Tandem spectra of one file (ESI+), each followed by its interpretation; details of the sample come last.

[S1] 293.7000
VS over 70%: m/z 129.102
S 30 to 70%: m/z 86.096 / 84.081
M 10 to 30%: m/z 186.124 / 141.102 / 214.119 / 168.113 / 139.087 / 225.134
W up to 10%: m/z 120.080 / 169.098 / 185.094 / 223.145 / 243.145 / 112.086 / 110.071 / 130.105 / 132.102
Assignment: By mass alone: 86.096 C5H12N+, 84.081 C5H10N+. Possible markers: 86.096 (leucine or isoleucine immonium), 84.081 (lysine or pipecolate immonium). tR 215 s.

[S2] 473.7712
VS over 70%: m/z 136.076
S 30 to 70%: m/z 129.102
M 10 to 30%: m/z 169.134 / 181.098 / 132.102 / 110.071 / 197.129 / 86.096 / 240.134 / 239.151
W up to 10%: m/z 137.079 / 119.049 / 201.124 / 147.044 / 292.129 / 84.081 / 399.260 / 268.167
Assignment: By mass alone: 86.096 C5H12N+, 84.081 C5H10N+. tR 215 s.

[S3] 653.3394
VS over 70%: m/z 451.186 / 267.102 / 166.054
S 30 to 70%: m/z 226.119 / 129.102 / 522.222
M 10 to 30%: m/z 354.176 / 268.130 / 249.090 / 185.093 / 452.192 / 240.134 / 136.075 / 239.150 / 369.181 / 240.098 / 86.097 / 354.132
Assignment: By mass alone: 86.097 C5H12N+. Possible markers: 86.097 (leucine or isoleucine immonium). tR 215 s.

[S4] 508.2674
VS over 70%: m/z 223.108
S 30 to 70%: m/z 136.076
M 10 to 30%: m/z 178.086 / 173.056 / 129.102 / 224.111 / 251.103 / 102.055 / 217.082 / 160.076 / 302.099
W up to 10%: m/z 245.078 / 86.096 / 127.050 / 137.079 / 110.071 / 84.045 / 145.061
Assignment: By mass alone: 173.056 C6H9N2O4+, 145.061 C5H9N2O3+, 127.050 C5H7N2O2+, 102.055 C4H8NO2+, 86.096 C5H12N+, 84.045 C4H6NO+. tR 216 s.

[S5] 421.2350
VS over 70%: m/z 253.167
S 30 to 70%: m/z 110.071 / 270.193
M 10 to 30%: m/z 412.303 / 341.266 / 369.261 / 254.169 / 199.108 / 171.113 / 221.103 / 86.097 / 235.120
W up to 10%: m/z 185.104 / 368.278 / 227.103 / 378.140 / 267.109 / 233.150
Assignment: By mass alone: 86.097 C5H12N+. tR 217 s.

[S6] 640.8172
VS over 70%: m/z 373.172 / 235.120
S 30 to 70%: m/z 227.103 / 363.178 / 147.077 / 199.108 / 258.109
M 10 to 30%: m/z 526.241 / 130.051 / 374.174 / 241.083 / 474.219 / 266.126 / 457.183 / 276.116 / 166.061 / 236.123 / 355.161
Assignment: By mass alone: 147.077 C5H11N2O3+, 130.051 C5H8NO3+. tR 217 s.

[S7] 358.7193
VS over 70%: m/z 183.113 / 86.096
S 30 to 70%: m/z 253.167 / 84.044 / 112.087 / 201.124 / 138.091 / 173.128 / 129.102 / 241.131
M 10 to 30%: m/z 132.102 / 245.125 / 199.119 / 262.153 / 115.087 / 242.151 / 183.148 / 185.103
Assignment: By mass alone: 115.087 C5H11N2O+, 112.087 C5H10N3+, 86.096 C5H12N+, 84.044 C4H6NO+. Possible markers: 86.096 (leucine or isoleucine immonium), 84.044 (glutamate or glutamine fragment). tR 217 s.

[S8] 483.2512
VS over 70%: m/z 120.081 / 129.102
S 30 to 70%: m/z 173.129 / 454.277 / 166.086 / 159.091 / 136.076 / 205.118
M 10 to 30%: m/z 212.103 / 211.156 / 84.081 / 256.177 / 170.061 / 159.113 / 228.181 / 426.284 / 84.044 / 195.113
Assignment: By mass alone: 159.091 C10H11N2+, 84.081 C5H10N+, 84.044 C4H6NO+. Possible markers: 159.091 (tryptophan immonium), 84.081 (lysine or pipecolate immonium), 84.044 (glutamate or glutamine fragment). tR 218 s.

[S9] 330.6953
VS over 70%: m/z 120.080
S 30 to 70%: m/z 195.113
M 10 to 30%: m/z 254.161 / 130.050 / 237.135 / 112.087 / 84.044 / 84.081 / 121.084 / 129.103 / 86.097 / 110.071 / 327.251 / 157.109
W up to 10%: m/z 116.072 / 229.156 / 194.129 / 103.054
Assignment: By mass alone: 130.050 C5H8NO3+, 116.072 C5H10NO2+, 112.087 C5H10N3+, 103.054 C8H7+, 86.097 C5H12N+, 84.081 C5H10N+, 84.044 C4H6NO+. tR 219 s.

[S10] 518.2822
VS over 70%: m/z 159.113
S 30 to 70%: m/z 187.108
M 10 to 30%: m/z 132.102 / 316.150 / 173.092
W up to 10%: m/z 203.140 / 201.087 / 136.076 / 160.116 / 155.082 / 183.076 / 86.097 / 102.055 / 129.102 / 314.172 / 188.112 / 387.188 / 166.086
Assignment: By mass alone: 173.092 C7H13N2O3+, 155.082 C7H11N2O2+, 132.102 C6H14NO2+, 102.055 C4H8NO2+, 86.097 C5H12N+. Ranked ion formulas (unconfirmed): C22H40N5O9+, score 0.10. tR 220 s.

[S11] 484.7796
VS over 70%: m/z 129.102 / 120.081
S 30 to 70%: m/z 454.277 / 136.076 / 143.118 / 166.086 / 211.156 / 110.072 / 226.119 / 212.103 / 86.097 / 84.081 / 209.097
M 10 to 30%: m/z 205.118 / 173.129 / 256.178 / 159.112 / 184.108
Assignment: By mass alone: 143.118 C7H15N2O+, 86.097 C5H12N+, 84.081 C5H10N+. Possible markers: 86.097 (leucine or isoleucine immonium), 84.081 (lysine or pipecolate immonium). tR 220 s.

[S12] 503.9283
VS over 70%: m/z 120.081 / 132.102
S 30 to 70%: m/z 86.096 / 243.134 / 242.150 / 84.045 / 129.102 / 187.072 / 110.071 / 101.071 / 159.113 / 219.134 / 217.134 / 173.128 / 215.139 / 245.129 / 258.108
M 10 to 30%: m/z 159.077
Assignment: By mass alone: 132.102 C6H14NO2+, 101.071 C4H9N2O+, 86.096 C5H12N+, 84.045 C4H6NO+. Possible markers: 86.096 (leucine or isoleucine immonium), 84.045 (glutamate or glutamine fragment). tR 220 s.

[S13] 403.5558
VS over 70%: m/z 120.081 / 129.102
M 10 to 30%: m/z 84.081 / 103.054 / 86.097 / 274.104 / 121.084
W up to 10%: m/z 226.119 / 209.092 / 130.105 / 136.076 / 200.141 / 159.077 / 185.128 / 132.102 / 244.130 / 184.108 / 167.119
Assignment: By mass alone: 136.076 C8H10NO+, 103.054 C8H7+, 86.097 C5H12N+, 84.081 C5H10N+. Possible markers: 84.081 (lysine or pipecolate immonium). tR 221 s.

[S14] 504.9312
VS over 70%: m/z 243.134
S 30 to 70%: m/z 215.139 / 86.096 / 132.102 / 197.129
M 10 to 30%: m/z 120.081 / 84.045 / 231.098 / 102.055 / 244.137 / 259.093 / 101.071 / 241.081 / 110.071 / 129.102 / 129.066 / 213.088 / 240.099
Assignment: By mass alone: 132.102 C6H14NO2+, 129.066 C5H9N2O2+, 110.071 C5H8N3+, 102.055 C4H8NO2+, 101.071 C4H9N2O+, 86.096 C5H12N+, 84.045 C4H6NO+. Possible markers: 86.096 (leucine or isoleucine immonium), 84.045 (glutamate or glutamine fragment). tR 222 s.

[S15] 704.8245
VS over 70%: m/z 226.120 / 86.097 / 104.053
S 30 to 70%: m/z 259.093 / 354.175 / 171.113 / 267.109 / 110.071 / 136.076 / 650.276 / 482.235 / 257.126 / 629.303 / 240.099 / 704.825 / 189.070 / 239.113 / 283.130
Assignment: By mass alone: 136.076 C8H10NO+, 86.097 C5H12N+. Possible markers: 136.076 (tyrosine immonium), 86.097 (leucine or isoleucine immonium). tR 223 s.

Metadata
Source: Kyphosus
Instrument: maXis
Material: gut digesta
Method: polar C18, ESI positive, DDA, maXis HD
Extract: 50% MeOH/H2O
Gut section: stomach
Title: Fishgut Samples from Kona June 2019
